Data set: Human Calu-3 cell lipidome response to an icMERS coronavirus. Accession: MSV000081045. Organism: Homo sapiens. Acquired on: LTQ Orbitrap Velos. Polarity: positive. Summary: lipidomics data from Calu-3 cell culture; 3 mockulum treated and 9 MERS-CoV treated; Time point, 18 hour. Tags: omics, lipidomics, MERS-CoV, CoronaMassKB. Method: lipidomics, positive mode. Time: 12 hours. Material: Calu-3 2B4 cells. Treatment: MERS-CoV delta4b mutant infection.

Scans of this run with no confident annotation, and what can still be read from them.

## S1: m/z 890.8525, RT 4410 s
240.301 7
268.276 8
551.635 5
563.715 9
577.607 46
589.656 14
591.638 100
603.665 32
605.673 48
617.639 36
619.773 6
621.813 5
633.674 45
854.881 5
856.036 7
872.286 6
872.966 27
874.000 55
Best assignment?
Best ion formula, uncertain: C57H112NO5+. A better scan would help confirm this.

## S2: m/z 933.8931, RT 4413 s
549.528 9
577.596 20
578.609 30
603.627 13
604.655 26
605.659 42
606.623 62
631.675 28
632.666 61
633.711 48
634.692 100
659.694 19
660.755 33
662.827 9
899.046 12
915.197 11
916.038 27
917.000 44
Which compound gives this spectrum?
Best ion formula, uncertain: C59H117N2O5+. A better scan would help confirm this.

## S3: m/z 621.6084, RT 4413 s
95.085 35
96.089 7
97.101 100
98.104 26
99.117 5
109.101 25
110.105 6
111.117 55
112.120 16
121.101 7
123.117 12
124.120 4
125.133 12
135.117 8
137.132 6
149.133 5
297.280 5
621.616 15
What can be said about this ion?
Fragments with one fitting formula: 137.132 C10H17+, 135.117 C10H15+, 125.133 C9H17+, 123.117 C9H15+, 121.101 C9H13+, 111.117 C8H15+, 109.101 C8H13+, 97.101 C7H13+, 95.085 C7H11+. Ranked ion formulas (unconfirmed): C43H77N2+, score 0.15. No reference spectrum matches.

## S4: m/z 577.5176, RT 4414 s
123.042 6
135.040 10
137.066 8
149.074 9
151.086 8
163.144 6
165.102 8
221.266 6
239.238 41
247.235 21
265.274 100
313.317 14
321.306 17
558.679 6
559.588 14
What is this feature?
Best ion formula, uncertain: C37H69O4+. A better scan would help confirm this. Some main peaks are unassigned, so the spectrum may be mixed.

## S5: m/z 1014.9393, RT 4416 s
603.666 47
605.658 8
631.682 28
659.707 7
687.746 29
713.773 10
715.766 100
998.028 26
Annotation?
Best ion formula, uncertain: C65H124NO6+.

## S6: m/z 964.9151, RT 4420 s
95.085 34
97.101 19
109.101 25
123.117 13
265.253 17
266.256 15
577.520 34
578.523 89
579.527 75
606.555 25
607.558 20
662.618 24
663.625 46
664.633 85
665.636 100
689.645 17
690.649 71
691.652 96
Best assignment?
Best ion formula, uncertain: C61H120NO6+. What was isolated is the M+2 isotope of that ion.

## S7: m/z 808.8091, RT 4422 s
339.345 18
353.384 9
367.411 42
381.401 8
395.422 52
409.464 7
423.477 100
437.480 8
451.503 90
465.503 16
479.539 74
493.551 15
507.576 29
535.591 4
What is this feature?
Best ion formula, uncertain: C52H106NO4+. A better scan would help confirm this.

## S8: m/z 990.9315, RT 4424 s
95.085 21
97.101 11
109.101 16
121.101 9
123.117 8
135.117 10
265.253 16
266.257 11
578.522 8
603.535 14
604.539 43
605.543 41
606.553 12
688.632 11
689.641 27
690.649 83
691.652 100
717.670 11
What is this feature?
Fragments with one fitting formula: 135.117 C10H15+, 123.117 C9H15+, 121.101 C9H13+, 109.101 C8H13+, 97.101 C7H13+, 95.085 C7H11+. No confident formula. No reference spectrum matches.

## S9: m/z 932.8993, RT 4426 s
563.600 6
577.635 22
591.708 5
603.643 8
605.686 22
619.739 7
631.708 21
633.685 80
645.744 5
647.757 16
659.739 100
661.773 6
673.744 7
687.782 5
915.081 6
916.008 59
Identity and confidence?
Composition C60H118NO5+; not identified further. A better scan would help confirm this.

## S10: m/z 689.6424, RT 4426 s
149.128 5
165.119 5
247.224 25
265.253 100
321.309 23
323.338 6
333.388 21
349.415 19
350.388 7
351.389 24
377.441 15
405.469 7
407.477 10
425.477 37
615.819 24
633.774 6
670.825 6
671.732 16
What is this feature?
Best ion formula, uncertain: C45H85O4+.

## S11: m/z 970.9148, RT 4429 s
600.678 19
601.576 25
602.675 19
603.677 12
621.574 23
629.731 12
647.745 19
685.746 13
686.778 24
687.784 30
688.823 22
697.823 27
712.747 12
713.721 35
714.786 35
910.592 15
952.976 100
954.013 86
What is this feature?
Best ion formula, uncertain: C63H120NO5+. A better scan would help confirm this.

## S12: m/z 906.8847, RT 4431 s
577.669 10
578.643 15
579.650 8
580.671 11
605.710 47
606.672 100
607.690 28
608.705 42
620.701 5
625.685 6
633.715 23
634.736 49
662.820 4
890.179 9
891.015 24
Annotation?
Best ion formula, uncertain: C58H116NO5+. A better scan would help confirm this.

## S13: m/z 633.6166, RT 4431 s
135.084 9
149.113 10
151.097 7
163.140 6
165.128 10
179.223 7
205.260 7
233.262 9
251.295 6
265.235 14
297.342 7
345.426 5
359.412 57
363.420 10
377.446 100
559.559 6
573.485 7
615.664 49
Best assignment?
Fragments with one fitting formula: 165.128 C11H17O+, 151.097 C6H15O4+. No confident formula. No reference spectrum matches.

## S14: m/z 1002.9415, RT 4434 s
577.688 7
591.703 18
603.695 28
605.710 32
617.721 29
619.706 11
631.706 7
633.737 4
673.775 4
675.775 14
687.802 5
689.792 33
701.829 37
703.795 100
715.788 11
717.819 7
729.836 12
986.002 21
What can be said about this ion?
Best ion formula, uncertain: C64H124NO6+.

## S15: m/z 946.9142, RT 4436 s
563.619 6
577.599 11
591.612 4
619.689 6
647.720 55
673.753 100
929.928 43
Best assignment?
Best ion formula, uncertain: C61H120NO5+. A better scan would help confirm this.
